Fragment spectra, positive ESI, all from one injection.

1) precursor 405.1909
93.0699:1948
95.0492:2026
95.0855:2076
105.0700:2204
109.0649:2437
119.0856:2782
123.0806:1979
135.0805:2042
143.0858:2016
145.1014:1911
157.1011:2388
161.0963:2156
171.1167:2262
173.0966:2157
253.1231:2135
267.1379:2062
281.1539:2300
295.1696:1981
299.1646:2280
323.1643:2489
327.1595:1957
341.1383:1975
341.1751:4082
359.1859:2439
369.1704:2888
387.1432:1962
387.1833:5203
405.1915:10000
Ion C22H29O7+, likely [M+H]+ of C22H28O7; structure open. tR 385 s.
Annotated peaks: 93.0699 C7H9+; 95.0492 C6H7O+; 95.0855 C7H11+; 105.0700 C8H9+; 109.0649 C7H9O+; 119.0856 C9H11+; 123.0806 C8H11O+; 135.0805 C9H11O+; 143.0858 C11H11+; 157.1011 C12H13+; 161.0963 C11H13O+; 171.1167 C13H15+; 173.0966 C12H13O+; 253.1231 C17H17O2+; 267.1379 C18H19O2+; 281.1539 C19H21O2+; 295.1696 C20H23O2+; 299.1646 C19H23O3+; 323.1643 C21H23O3+ loss of CH6O4; 327.1595 C20H23O4+ loss of C2H6O3; 341.1383 C20H21O5+ loss of C2H8O2; 341.1751 C21H25O4+ loss of CH2O2 + H2O; 359.1859 C21H27O5+ loss of CH2O2; 369.1704 C22H25O5+ loss of 2 H2O; 405.1915 C22H29O7+ precursor

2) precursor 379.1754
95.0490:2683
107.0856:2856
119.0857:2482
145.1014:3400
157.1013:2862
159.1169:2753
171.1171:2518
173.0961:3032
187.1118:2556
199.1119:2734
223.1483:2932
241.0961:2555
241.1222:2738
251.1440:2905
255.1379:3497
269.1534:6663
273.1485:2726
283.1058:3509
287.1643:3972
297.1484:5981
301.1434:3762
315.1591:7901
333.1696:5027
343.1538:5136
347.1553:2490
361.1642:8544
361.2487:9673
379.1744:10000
Ion C20H27O7+, likely [M+H]+ of C20H26O7; structure open. tR 385 s.
Annotated peaks: 95.0490 C6H7O+; 107.0856 C8H11+; 119.0857 C9H11+; 157.1013 C12H13+; 159.1169 C12H15+; 171.1171 C13H15+; 173.0961 C12H13O+; 187.1118 C13H15O+; 199.1119 C14H15O+; 223.1483 C17H19+; 241.1222 C16H17O2+; 251.1440 C18H19O+; 255.1379 C17H19O2+; 269.1534 C18H21O2+; 273.1485 C17H21O3+; 287.1643 C18H23O3+ loss of C2H4O4; 297.1484 C19H21O3+ loss of CH6O4; 301.1434 C18H21O4+ loss of C2H6O3; 315.1591 C19H23O4+ loss of CH2O2 + H2O; 333.1696 C19H25O5+ loss of CH2O2; 343.1538 C20H23O5+ loss of 2 H2O; 361.1642 C20H25O6+ loss of H2O; 379.1744 C20H27O7+ precursor

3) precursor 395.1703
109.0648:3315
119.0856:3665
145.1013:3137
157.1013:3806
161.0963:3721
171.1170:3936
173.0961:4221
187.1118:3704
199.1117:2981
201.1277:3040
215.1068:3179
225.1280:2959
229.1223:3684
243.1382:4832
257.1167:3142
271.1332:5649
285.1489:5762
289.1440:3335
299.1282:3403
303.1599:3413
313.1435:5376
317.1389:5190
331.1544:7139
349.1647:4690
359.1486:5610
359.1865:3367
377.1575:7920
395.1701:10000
Ion C20H27O8+, likely [M+H]+ of C20H26O8; structure open. tR 364 s.
Annotated peaks: 109.0648 C7H9O+; 119.0856 C9H11+; 157.1013 C12H13+; 161.0963 C11H13O+; 171.1170 C13H15+; 173.0961 C12H13O+; 187.1118 C13H15O+; 199.1117 C14H15O+; 201.1277 C14H17O+; 215.1068 C14H15O2+; 225.1280 C16H17O+; 229.1223 C15H17O2+; 243.1382 C16H19O2+; 257.1167 C16H17O3+; 271.1332 C17H19O3+; 285.1489 C18H21O3+; 289.1440 C17H21O4+; 299.1282 C18H19O4+ loss of C2H8O4; 303.1599 C18H23O4+ loss of C2H4O4; 313.1435 C19H21O4+ loss of CH6O4; 317.1389 C18H21O5+ loss of C2H6O3; 331.1544 C19H23O5+ loss of CH2O2 + H2O; 349.1647 C19H25O6+ loss of CH2O2; 359.1486 C20H23O6+ loss of 2 H2O; 395.1701 C20H27O8+ precursor

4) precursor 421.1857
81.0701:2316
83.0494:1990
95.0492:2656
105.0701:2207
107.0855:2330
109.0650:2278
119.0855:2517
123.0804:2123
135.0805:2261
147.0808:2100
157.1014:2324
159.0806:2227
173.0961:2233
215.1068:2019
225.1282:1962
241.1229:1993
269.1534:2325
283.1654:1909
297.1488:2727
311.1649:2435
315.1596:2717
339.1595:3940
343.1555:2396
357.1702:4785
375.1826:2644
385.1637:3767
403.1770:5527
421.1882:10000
Ion C22H29O8+, likely [M+H]+ of C22H28O8; structure open. tR 359 s.
Annotated peaks: 81.0701 C6H9+; 83.0494 C5H7O+; 95.0492 C6H7O+; 105.0701 C8H9+; 107.0855 C8H11+; 109.0650 C7H9O+; 119.0855 C9H11+; 123.0804 C8H11O+; 135.0805 C9H11O+; 147.0808 C10H11O+; 157.1014 C12H13+; 159.0806 C11H11O+; 173.0961 C12H13O+; 215.1068 C14H15O2+; 225.1282 C16H17O+; 241.1229 C16H17O2+; 269.1534 C18H21O2+; 297.1488 C19H21O3+; 311.1649 C20H23O3+; 315.1596 C19H23O4+; 339.1595 C21H23O4+ loss of CH6O4; 357.1702 C21H25O5+ loss of CH2O2 + H2O; 385.1637 C22H25O6+ loss of 2 H2O; 421.1882 C22H29O8+ precursor

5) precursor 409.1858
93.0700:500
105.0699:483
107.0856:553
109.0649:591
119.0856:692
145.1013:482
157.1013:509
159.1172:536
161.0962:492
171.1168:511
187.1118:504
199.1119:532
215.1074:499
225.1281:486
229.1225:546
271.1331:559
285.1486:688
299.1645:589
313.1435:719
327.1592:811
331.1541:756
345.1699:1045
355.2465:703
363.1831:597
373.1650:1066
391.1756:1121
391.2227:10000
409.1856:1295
Ion C21H29O8+, likely [M+H]+ of C21H28O8; structure open. Much of the strong signal is not assigned to this ion. tR 376 s.

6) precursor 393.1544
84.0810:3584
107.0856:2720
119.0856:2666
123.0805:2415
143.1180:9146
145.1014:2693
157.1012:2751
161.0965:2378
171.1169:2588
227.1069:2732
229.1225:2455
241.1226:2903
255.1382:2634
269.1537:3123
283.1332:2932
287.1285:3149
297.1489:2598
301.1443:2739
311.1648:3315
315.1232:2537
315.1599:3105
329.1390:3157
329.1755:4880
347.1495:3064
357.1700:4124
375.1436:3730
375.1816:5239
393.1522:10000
Precursor loses H2O to 375.1436, CH2O2 to 347.1495, CH2O2 + H2O to 329.1390. Low-mass fragments fit 171.1169 C13H15+, 157.1012 C12H13+, 143.1180 C7H15N2O+, 123.0805 C8H11O+, 119.0856 C9H11+, 107.0856 C8H11+, 84.0810 C5H10N+. Commonly read as 84.0810 (lysine or pipecolate immonium), though other structures fit. Formula: undetermined. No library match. tR 371 s.

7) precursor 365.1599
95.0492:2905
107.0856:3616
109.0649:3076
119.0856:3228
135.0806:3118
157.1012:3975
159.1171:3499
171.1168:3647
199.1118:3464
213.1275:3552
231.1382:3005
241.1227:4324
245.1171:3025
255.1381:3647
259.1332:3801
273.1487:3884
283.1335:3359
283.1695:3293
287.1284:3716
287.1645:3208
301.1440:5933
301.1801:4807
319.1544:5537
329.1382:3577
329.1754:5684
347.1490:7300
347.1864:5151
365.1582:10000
Ion C19H25O7+, likely [M+H]+ of C19H24O7; structure open. tR 379 s.
Annotated peaks: 95.0492 C6H7O+; 107.0856 C8H11+; 109.0649 C7H9O+; 119.0856 C9H11+; 135.0806 C9H11O+; 157.1012 C12H13+; 159.1171 C12H15+; 171.1168 C13H15+; 199.1118 C14H15O+; 213.1275 C15H17O+; 231.1382 C15H19O2+; 241.1227 C16H17O2+; 245.1171 C15H17O3+; 255.1381 C17H19O2+; 259.1332 C16H19O3+; 273.1487 C17H21O3+ loss of C2H4O4; 283.1335 C18H19O3+ loss of CH6O4; 287.1284 C17H19O4+ loss of C2H6O3; 287.1645 C18H23O3+ loss of CH2O4; 301.1440 C18H21O4+ loss of CH2O2 + H2O; 319.1544 C18H23O5+ loss of CH2O2; 329.1382 C19H21O5+ loss of 2 H2O; 347.1490 C19H23O6+ loss of H2O; 365.1582 C19H25O7+ precursor

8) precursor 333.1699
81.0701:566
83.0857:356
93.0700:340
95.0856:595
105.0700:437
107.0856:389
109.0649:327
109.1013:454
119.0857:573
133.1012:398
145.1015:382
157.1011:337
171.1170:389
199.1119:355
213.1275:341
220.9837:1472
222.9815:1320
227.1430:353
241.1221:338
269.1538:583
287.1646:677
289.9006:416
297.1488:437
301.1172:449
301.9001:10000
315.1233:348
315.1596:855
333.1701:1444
Ion formula C19H25O5+; adduct and structure open. Much of the strong signal is not assigned to this ion. tR 378 s.

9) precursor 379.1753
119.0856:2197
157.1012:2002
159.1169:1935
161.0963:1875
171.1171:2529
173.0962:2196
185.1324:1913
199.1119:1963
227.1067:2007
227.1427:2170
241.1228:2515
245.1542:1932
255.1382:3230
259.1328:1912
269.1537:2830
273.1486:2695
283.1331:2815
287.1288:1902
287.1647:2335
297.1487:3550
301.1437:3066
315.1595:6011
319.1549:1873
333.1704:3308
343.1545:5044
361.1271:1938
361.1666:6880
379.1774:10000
Ion C20H27O7+, likely [M+H]+ of C20H26O7; structure open. tR 361 s.
Annotated peaks: 119.0856 C9H11+; 157.1012 C12H13+; 159.1169 C12H15+; 161.0963 C11H13O+; 171.1171 C13H15+; 173.0962 C12H13O+; 185.1324 C14H17+; 199.1119 C14H15O+; 227.1067 C15H15O2+; 227.1427 C16H19O+; 241.1228 C16H17O2+; 245.1542 C16H21O2+; 255.1382 C17H19O2+; 259.1328 C16H19O3+; 269.1537 C18H21O2+; 273.1486 C17H21O3+; 283.1331 C18H19O3+ loss of C2H8O4; 287.1288 C17H19O4+ loss of C3H8O3; 287.1647 C18H23O3+ loss of C2H4O4; 297.1487 C19H21O3+ loss of CH6O4; 301.1437 C18H21O4+ loss of C2H6O3; 315.1595 C19H23O4+ loss of CH2O2 + H2O; 319.1549 C18H23O5+ loss of C2H4O2; 333.1704 C19H25O5+ loss of CH2O2; 343.1545 C20H23O5+ loss of 2 H2O; 379.1774 C20H27O7+ precursor

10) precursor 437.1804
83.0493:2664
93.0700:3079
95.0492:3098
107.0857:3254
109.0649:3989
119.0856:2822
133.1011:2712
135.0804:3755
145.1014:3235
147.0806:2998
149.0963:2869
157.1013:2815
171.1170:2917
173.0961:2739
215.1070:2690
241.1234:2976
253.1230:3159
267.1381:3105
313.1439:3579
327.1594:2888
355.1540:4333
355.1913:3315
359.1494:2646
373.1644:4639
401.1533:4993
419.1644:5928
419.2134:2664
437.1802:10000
Ion C22H29O9+, likely [M+H]+ of C22H28O9; structure open. Likely class: Prenol lipids. tR 358 s.
Annotated peaks: 83.0493 C5H7O+; 93.0700 C7H9+; 95.0492 C6H7O+; 107.0857 C8H11+; 109.0649 C7H9O+; 119.0856 C9H11+; 133.1011 C10H13+; 135.0804 C9H11O+; 147.0806 C10H11O+; 149.0963 C10H13O+; 157.1013 C12H13+; 171.1170 C13H15+; 173.0961 C12H13O+; 215.1070 C14H15O2+; 241.1234 C16H17O2+; 253.1230 C17H17O2+; 267.1381 C18H19O2+; 313.1439 C19H21O4+; 327.1594 C20H23O4+; 355.1540 C21H23O5+ loss of CH6O4; 359.1494 C20H23O6+ loss of C2H6O3; 373.1644 C21H25O6+ loss of CH2O2 + H2O; 437.1802 C22H29O9+ precursor

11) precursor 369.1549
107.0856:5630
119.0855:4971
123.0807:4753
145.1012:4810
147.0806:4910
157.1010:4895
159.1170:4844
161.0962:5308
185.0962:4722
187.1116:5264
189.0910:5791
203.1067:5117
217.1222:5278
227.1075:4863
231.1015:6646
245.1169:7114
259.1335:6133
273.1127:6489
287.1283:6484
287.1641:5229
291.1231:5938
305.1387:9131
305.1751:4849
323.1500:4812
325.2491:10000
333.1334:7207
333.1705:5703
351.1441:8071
Ion C18H25O8+, likely [M+H]+ of C18H24O8; structure open. tR 356 s.
Annotated peaks: 107.0856 C8H11+; 119.0855 C9H11+; 123.0807 C8H11O+; 147.0806 C10H11O+; 157.1010 C12H13+; 159.1170 C12H15+; 161.0962 C11H13O+; 185.0962 C13H13O+; 187.1116 C13H15O+; 189.0910 C12H13O2+; 203.1067 C13H15O2+; 217.1222 C14H17O2+; 227.1075 C15H15O2+; 231.1015 C14H15O3+; 245.1169 C15H17O3+; 259.1335 C16H19O3+; 273.1127 C16H17O4+ loss of C2H8O4; 287.1283 C17H19O4+ loss of CH6O4; 291.1231 C16H19O5+ loss of C2H6O3; 305.1387 C17H21O5+ loss of CH2O2 + H2O; 323.1500 C17H23O6+ loss of CH2O2; 333.1334 C18H21O6+ loss of 2 H2O; 351.1441 C18H23O7+ loss of H2O

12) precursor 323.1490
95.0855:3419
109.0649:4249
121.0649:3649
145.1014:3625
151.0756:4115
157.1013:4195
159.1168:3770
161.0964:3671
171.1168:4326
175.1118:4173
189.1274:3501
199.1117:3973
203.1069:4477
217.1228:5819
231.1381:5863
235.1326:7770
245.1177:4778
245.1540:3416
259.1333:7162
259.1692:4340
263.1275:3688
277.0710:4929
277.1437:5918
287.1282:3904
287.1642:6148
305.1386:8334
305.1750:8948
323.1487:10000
Ion C17H23O6+, likely [M+H]+ of C17H22O6; structure open. tR 380 s.
Annotated peaks: 95.0855 C7H11+; 109.0649 C7H9O+; 121.0649 C8H9O+; 151.0756 C9H11O2+; 157.1013 C12H13+; 159.1168 C12H15+; 161.0964 C11H13O+; 171.1168 C13H15+; 175.1118 C12H15O+; 189.1274 C13H17O+; 199.1117 C14H15O+; 203.1069 C13H15O2+; 217.1228 C14H17O2+; 231.1381 C15H19O2+ loss of C2H4O4; 235.1326 C14H19O3+ loss of C3H4O3; 245.1177 C15H17O3+ loss of C2H6O3; 245.1540 C16H21O2+ loss of CH2O4; 259.1333 C16H19O3+ loss of CH2O2 + H2O; 263.1275 C15H19O4+ loss of C2H4O2; 277.1437 C16H21O4+ loss of CH2O2; 287.1282 C17H19O4+ loss of 2 H2O; 305.1386 C17H21O5+ loss of H2O; 323.1487 C17H23O6+ precursor

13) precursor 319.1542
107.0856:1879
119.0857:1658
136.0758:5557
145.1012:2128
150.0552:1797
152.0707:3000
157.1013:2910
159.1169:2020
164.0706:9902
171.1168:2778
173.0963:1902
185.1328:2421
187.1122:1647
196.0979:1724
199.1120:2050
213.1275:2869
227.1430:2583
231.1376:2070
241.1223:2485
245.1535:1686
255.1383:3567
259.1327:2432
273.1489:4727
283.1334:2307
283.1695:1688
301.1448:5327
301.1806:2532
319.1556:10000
Ion C18H23O5+, likely [M+H]+ of C18H22O5; structure open. tR 352 s.
Annotated peaks: 107.0856 C8H11+; 119.0857 C9H11+; 157.1013 C12H13+; 159.1169 C12H15+; 171.1168 C13H15+; 173.0963 C12H13O+; 185.1328 C14H17+; 187.1122 C13H15O+; 199.1120 C14H15O+; 213.1275 C15H17O+; 227.1430 C16H19O+ loss of C2H4O4; 231.1376 C15H19O2+ loss of C3H4O3; 241.1223 C16H17O2+ loss of C2H6O3; 245.1535 C16H21O2+ loss of C2H2O3; 255.1383 C17H19O2+ loss of CH2O2 + H2O; 259.1327 C16H19O3+ loss of C2H4O2; 273.1489 C17H21O3+ loss of CH2O2; 283.1334 C18H19O3+ loss of 2 H2O; 319.1556 C18H23O5+ precursor

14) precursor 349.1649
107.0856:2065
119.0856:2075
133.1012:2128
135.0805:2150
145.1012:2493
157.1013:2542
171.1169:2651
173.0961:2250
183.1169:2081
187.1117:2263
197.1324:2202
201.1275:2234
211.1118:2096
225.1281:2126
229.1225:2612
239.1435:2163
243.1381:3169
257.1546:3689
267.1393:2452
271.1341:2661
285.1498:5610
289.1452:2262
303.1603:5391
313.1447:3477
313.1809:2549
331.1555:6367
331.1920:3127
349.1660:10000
Ion C19H25O6+, likely [M+H]+ of C19H24O6; structure open. tR 382 s.
Annotated peaks: 107.0856 C8H11+; 119.0856 C9H11+; 133.1012 C10H13+; 135.0805 C9H11O+; 157.1013 C12H13+; 171.1169 C13H15+; 173.0961 C12H13O+; 183.1169 C14H15+; 187.1117 C13H15O+; 197.1324 C15H17+; 201.1275 C14H17O+; 211.1118 C15H15O+; 225.1281 C16H17O+; 229.1225 C15H17O2+; 239.1435 C17H19O+; 243.1381 C16H19O2+; 257.1546 C17H21O2+ loss of C2H4O4; 303.1603 C18H23O4+ loss of CH2O2; 313.1447 C19H21O4+ loss of 2 H2O; 349.1660 C19H25O6+ precursor

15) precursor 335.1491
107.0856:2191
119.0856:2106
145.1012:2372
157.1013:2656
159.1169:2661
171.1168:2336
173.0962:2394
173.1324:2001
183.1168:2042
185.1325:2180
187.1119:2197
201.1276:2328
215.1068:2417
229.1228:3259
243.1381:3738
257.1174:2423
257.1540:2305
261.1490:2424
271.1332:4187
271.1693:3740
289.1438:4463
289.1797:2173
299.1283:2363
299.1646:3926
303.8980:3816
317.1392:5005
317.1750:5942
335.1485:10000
Ion C18H23O6+, likely [M+H]+ of C18H22O6; structure open. tR 384 s.
Annotated peaks: 107.0856 C8H11+; 119.0856 C9H11+; 157.1013 C12H13+; 159.1169 C12H15+; 171.1168 C13H15+; 173.0962 C12H13O+; 173.1324 C13H17+; 183.1168 C14H15+; 185.1325 C14H17+; 187.1119 C13H15O+; 201.1276 C14H17O+; 215.1068 C14H15O2+; 229.1228 C15H17O2+; 243.1381 C16H19O2+ loss of C2H4O4; 257.1174 C16H17O3+ loss of C2H6O3; 257.1540 C17H21O2+ loss of CH2O4; 261.1490 C16H21O3+ loss of C2H2O3; 271.1332 C17H19O3+ loss of CH2O2 + H2O; 289.1438 C17H21O4+ loss of CH2O2; 299.1283 C18H19O4+ loss of 2 H2O; 317.1392 C18H21O5+ loss of H2O; 335.1485 C18H23O6+ precursor

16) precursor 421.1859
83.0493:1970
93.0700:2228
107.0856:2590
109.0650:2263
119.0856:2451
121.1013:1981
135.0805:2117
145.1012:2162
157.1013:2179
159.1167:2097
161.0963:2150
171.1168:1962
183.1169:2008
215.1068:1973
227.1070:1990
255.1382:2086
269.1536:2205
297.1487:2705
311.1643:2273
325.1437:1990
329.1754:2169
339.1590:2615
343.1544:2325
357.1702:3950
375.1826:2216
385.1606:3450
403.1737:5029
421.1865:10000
Ion C22H29O8+, likely [M+H]+ of C22H28O8; structure open. tR 377 s.
Annotated peaks: 83.0493 C5H7O+; 93.0700 C7H9+; 107.0856 C8H11+; 109.0650 C7H9O+; 119.0856 C9H11+; 121.1013 C9H13+; 135.0805 C9H11O+; 157.1013 C12H13+; 159.1167 C12H15+; 161.0963 C11H13O+; 171.1168 C13H15+; 183.1169 C14H15+; 215.1068 C14H15O2+; 227.1070 C15H15O2+; 255.1382 C17H19O2+; 269.1536 C18H21O2+; 297.1487 C19H21O3+; 311.1643 C20H23O3+; 325.1437 C20H21O4+ loss of C2H8O4; 329.1754 C20H25O4+ loss of C2H4O4; 339.1590 C21H23O4+ loss of CH6O4; 343.1544 C20H23O5+ loss of C2H6O3; 357.1702 C21H25O5+ loss of CH2O2 + H2O; 421.1865 C22H29O8+ precursor
Ranked candidates for C22H28O8 [M+H]+: CC1CC12C(=O)C1=C(C(=O)C2O)C2(C)CCCC(C)(CC(=O)O)C2C(O)C1OC=O (0.10); something else (0.90)

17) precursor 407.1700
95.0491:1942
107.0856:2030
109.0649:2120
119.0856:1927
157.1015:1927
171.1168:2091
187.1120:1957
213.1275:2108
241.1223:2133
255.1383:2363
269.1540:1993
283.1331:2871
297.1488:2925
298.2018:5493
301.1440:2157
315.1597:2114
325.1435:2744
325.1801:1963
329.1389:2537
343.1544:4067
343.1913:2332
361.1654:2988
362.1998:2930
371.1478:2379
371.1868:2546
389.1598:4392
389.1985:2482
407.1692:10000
Ion C21H27O8+, likely [M+H]+ of C21H26O8; structure open. tR 370 s.
Annotated peaks: 95.0491 C6H7O+; 107.0856 C8H11+; 109.0649 C7H9O+; 119.0856 C9H11+; 157.1015 C12H13+; 171.1168 C13H15+; 187.1120 C13H15O+; 213.1275 C15H17O+; 241.1223 C16H17O2+; 255.1383 C17H19O2+; 269.1540 C18H21O2+; 283.1331 C18H19O3+; 297.1488 C19H21O3+; 301.1440 C18H21O4+; 315.1597 C19H23O4+ loss of C2H4O4; 325.1435 C20H21O4+ loss of CH6O4; 329.1389 C19H21O5+ loss of C2H6O3; 343.1544 C20H23O5+ loss of CH2O2 + H2O; 361.1654 C20H25O6+ loss of CH2O2; 389.1598 C21H25O7+ loss of H2O; 407.1692 C21H27O8+ precursor

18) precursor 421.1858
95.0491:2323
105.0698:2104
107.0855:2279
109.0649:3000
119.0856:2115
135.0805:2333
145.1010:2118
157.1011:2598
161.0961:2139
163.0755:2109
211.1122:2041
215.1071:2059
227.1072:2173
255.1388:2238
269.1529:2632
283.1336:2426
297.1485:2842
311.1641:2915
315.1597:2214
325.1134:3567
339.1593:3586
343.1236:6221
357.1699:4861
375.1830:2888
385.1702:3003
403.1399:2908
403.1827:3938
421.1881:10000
Ion C22H29O8+, likely [M+H]+ of C22H28O8; structure open. tR 353 s.
Annotated peaks: 95.0491 C6H7O+; 105.0698 C8H9+; 107.0855 C8H11+; 109.0649 C7H9O+; 119.0856 C9H11+; 135.0805 C9H11O+; 157.1011 C12H13+; 161.0961 C11H13O+; 163.0755 C10H11O2+; 211.1122 C15H15O+; 215.1071 C14H15O2+; 227.1072 C15H15O2+; 255.1388 C17H19O2+; 269.1529 C18H21O2+; 283.1336 C18H19O3+; 297.1485 C19H21O3+; 311.1641 C20H23O3+; 315.1597 C19H23O4+; 339.1593 C21H23O4+ loss of CH6O4; 357.1699 C21H25O5+ loss of CH2O2 + H2O; 421.1881 C22H29O8+ precursor

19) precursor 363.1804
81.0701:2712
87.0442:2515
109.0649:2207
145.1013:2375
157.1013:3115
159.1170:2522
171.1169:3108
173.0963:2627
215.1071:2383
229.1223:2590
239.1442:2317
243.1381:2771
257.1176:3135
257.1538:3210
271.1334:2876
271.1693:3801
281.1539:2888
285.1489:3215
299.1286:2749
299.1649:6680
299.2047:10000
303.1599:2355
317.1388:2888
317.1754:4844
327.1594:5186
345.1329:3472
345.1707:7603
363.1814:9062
Ion C20H27O6+, likely [M+H]+ of C20H26O6; structure open. tR 373 s.
Annotated peaks: 81.0701 C6H9+; 87.0442 C4H7O2+; 109.0649 C7H9O+; 157.1013 C12H13+; 159.1170 C12H15+; 171.1169 C13H15+; 173.0963 C12H13O+; 215.1071 C14H15O2+; 229.1223 C15H17O2+; 239.1442 C17H19O+; 243.1381 C16H19O2+; 257.1176 C16H17O3+; 257.1538 C17H21O2+; 271.1334 C17H19O3+ loss of C3H8O3; 271.1693 C18H23O2+ loss of C2H4O4; 281.1539 C19H21O2+ loss of CH6O4; 285.1489 C18H21O3+ loss of C2H6O3; 299.1286 C18H19O4+ loss of C2H8O2; 299.1649 C19H23O3+ loss of CH2O2 + H2O; 303.1599 C18H23O4+ loss of C2H4O2; 317.1388 C18H21O5+ loss of C2H6O; 317.1754 C19H25O4+ loss of CH2O2; 327.1594 C20H23O4+ loss of 2 H2O; 345.1707 C20H25O5+ loss of H2O; 363.1814 C20H27O6+ precursor

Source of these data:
Source given for the study: environmental samples
Instrument: Q Exactive
This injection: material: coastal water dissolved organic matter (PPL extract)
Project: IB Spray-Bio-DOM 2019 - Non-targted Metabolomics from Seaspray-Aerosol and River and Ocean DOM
